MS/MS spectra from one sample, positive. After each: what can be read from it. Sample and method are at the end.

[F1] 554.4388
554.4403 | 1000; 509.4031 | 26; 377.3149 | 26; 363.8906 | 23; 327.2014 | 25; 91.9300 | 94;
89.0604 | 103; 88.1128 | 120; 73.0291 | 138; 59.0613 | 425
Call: By mass alone: 89.0604 C4H9O2+, 88.1128 C5H14N+, 73.0291 C3H5O2+, 59.0613 C2H7N2+. No formula scored well. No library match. Retention 5.8 min.

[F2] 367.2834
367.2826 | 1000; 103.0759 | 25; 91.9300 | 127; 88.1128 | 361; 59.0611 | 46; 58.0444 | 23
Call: By mass alone: 88.1128 C5H14N+, 59.0611 C2H7N2+. No formula scored well. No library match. Retention 5.9 min.

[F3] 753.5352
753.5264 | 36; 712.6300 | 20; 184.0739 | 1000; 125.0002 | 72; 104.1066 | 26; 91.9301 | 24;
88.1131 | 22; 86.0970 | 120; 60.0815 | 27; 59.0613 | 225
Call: By mass alone: 86.0970 C5H12N+, 59.0613 C2H7N2+. No formula scored well. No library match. Retention 5.8 min.

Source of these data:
Organism or sample type: Homo sapiens
Instrument: Q-Exactive
Preparation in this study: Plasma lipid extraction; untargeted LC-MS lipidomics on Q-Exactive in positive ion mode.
Material: plasma
Method: positive mode LC-MS, Q-Exactive
Clinical group: early-stage lung cancer
Dataset: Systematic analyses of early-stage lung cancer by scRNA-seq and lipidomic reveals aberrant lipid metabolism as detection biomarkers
